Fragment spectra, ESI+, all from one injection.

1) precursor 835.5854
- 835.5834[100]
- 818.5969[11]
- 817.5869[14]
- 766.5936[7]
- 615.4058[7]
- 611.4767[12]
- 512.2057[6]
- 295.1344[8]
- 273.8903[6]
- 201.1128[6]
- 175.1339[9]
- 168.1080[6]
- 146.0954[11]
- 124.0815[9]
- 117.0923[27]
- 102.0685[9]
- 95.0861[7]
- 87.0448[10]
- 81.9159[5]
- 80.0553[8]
By mass alone: 95.0861 C7H11+, 87.0448 C4H7O2+. No confident formula. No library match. RT = 412 s

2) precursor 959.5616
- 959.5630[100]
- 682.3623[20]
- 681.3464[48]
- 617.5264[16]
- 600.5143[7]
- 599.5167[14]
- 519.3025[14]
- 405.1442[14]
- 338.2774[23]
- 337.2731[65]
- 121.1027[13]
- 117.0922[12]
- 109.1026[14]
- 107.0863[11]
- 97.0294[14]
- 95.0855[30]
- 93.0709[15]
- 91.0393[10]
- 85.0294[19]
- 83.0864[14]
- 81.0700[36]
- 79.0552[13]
By mass alone: 107.0863 C8H11+, 95.0855 C7H11+, 91.0393 C3H7O3+, 85.0294 C4H5O2+, 83.0864 C6H11+, 81.0700 C6H9+, 79.0552 C6H7+. No confident formula. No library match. RT = 384 s

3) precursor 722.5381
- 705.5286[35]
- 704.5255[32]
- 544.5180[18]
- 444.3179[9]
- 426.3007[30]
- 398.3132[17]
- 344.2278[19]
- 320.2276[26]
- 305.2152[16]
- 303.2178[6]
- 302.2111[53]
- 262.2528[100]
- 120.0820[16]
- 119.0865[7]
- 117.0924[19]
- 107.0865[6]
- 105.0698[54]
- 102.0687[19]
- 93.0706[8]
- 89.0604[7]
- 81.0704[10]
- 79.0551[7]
Losses from the precursor: H2O to 704.5255. By mass alone: 119.0865 C9H11+, 107.0865 C8H11+, 105.0698 C8H9+, 93.0706 C7H9+, 89.0604 C4H9O2+, 81.0704 C6H9+, 79.0551 C6H7+. No confident formula. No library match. RT = 416 s

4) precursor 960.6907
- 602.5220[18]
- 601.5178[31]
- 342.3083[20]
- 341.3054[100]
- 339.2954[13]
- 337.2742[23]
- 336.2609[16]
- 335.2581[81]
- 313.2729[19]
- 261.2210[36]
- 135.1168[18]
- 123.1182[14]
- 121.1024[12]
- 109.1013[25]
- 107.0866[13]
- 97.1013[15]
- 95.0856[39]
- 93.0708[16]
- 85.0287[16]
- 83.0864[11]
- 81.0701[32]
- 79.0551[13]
By mass alone: 135.1168 C10H15+, 109.1013 C8H13+, 97.1013 C7H13+, 95.0856 C7H11+, 93.0708 C7H9+, 85.0287 C4H5O2+, 83.0864 C6H11+, 81.0701 C6H9+, 79.0551 C6H7+. No confident formula. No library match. RT = 415 s

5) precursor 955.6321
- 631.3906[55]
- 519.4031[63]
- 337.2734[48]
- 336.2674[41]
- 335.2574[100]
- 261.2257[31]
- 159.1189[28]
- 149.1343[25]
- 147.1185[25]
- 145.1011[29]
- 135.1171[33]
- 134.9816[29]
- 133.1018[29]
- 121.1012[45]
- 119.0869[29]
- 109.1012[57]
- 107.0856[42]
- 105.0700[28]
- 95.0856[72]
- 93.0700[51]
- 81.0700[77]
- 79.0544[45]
By mass alone: 145.1011 C11H13+, 135.1171 C10H15+, 109.1012 C8H13+, 107.0856 C8H11+, 105.0700 C8H9+, 95.0856 C7H11+, 93.0700 C7H9+, 81.0700 C6H9+, 79.0544 C6H7+. No confident formula. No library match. RT = 383 s

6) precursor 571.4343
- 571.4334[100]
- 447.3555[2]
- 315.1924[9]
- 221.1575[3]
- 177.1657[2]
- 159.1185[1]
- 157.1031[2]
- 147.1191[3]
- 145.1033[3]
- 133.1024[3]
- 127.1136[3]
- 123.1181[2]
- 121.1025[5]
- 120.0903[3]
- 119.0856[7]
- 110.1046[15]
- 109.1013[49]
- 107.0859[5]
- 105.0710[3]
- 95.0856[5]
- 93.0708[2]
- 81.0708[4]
By mass alone: 119.0856 C9H11+, 109.1013 C8H13+, 107.0859 C8H11+, 95.0856 C7H11+, 93.0708 C7H9+, 81.0708 C6H9+. No confident formula. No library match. RT = 393 s

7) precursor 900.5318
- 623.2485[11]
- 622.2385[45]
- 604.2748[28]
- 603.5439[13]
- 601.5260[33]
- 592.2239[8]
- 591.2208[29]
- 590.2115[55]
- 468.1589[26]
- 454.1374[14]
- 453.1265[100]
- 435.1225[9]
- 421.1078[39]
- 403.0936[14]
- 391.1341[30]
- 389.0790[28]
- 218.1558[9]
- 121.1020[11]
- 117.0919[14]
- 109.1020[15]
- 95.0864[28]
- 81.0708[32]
By mass alone: 117.0919 C6H13O2+, 109.1020 C8H13+, 95.0864 C7H11+, 81.0708 C6H9+. No confident formula. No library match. RT = 382 s

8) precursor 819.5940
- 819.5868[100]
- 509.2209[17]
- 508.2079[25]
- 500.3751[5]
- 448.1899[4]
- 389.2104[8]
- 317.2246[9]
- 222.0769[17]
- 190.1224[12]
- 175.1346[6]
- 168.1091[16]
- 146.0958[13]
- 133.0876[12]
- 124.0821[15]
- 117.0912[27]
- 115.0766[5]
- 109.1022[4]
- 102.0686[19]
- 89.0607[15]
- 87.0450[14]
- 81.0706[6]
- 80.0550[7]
By mass alone: 146.0958 C10H12N+, 117.0912 C6H13O2+, 87.0450 C4H7O2+, 81.0706 C6H9+. No confident formula. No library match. RT = 398 s

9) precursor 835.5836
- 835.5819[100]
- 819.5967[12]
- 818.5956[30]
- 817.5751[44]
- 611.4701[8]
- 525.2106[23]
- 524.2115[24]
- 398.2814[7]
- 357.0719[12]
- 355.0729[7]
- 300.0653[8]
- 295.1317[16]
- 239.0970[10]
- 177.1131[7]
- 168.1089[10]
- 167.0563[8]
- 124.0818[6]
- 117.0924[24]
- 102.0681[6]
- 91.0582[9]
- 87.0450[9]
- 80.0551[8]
Losses from the precursor: H2O to 817.5751. By mass alone: 87.0450 C4H7O2+. No confident formula. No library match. RT = 391 s

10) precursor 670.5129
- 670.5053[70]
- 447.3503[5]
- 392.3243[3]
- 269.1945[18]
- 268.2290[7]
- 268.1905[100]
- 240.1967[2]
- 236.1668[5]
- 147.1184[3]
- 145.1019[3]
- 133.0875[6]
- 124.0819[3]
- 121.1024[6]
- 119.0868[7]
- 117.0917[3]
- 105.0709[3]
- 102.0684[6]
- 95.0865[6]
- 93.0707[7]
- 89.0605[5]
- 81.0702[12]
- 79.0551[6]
By mass alone: 95.0865 C7H11+, 93.0707 C7H9+, 89.0605 C4H9O2+, 81.0702 C6H9+, 79.0551 C6H7+. No confident formula. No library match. RT = 416 s

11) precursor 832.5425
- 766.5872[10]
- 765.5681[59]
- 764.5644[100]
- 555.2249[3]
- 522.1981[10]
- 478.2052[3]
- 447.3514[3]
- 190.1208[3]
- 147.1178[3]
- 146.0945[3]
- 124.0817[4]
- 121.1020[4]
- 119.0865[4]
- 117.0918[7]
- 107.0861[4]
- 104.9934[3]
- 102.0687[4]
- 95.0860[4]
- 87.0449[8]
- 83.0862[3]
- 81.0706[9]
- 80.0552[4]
By mass alone: 117.0918 C6H13O2+, 87.0449 C4H7O2+, 81.0706 C6H9+. No confident formula. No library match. RT = 414 s

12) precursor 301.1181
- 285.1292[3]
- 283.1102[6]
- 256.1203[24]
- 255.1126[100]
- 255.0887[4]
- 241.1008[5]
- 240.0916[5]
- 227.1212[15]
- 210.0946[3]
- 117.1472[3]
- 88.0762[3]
C16H17N2O4+; most likely C16H16N2O4 as [M+H]+. No structure assigned. RT = 382 s.
Peak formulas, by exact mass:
- m/z 255.1126 C15H15N2O2+ loss of CH2O2
- m/z 256.1203 C15H16N2O2+•
Candidates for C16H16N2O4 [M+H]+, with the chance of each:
- C=CC1=C(C)C(=CC2=C(C)C(=CCC(=O)O)C(=O)N2)NC1=O (in silico) 0.05
- C=CC1=C(C)C(=O)NC1=CC1=C(C)C(=CCC(=O)O)C(=O)N1 (in silico) 0.05
- something else 0.90

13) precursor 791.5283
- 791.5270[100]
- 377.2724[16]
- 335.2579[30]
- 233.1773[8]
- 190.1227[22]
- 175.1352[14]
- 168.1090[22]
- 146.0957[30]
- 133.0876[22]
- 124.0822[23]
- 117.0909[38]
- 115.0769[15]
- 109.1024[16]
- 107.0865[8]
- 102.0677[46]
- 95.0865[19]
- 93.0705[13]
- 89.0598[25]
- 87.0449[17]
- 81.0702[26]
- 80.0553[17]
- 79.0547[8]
By mass alone: 146.0957 C10H12N+, 107.0865 C8H11+, 95.0865 C7H11+, 93.0705 C7H9+, 89.0598 C4H9O2+, 87.0449 C4H7O2+, 81.0702 C6H9+, 79.0547 C6H7+. No confident formula. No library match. RT = 403 s

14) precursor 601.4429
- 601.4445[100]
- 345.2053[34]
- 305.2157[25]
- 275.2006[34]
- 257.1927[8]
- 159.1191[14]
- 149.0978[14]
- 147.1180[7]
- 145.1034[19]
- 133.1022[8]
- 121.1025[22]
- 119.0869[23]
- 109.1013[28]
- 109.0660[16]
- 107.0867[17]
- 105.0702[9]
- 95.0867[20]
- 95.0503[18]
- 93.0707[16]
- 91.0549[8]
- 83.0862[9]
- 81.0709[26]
By mass alone: 109.1013 C8H13+, 105.0702 C8H9+, 93.0707 C7H9+, 91.0549 C7H7+, 83.0862 C6H11+. No confident formula. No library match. RT = 395 s

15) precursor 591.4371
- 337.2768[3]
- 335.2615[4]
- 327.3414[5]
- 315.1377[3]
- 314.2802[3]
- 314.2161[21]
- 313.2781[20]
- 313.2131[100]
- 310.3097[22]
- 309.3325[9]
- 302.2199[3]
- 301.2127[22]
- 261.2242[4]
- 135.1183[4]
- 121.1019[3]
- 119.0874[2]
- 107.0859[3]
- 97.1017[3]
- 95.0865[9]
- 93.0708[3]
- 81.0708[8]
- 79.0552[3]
By mass alone: 95.0865 C7H11+, 81.0708 C6H9+. No confident formula. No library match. RT = 415 s

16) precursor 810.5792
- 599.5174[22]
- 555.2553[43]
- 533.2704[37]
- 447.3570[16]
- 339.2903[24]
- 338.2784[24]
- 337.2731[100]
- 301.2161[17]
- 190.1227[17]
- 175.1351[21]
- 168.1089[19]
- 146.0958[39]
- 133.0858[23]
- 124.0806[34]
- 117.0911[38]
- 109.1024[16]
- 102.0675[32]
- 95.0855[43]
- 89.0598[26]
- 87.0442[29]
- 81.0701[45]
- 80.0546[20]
By mass alone: 146.0958 C10H12N+, 95.0855 C7H11+, 89.0598 C4H9O2+, 87.0442 C4H7O2+, 81.0701 C6H9+. No confident formula. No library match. RT = 396 s

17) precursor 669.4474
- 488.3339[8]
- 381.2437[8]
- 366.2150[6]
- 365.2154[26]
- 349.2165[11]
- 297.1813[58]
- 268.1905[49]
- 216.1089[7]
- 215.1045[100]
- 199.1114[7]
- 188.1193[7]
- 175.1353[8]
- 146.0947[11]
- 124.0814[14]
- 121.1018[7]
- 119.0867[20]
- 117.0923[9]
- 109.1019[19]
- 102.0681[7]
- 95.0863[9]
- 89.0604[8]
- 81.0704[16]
By mass alone: 109.1019 C8H13+, 95.0863 C7H11+, 89.0604 C4H9O2+, 81.0704 C6H9+. No confident formula. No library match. RT = 391 s

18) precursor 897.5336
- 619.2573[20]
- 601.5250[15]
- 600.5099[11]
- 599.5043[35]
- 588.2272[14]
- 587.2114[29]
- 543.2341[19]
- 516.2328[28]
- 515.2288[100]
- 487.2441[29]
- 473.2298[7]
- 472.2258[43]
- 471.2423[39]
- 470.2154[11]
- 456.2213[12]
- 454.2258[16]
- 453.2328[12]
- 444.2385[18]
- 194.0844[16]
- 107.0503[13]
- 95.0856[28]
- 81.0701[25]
By mass alone: 95.0856 C7H11+, 81.0701 C6H9+. No confident formula. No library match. RT = 411 s

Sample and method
Organism: Zea mays with Bacillus subtilis
Acquired on: Q-Exactive
Preparation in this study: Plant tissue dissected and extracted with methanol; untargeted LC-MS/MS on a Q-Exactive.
Extract: methanol
Treatment: Bacillus subtilis inoculation
Material: corn plant tissue
Dataset: Corn-Bacillus Interaction V
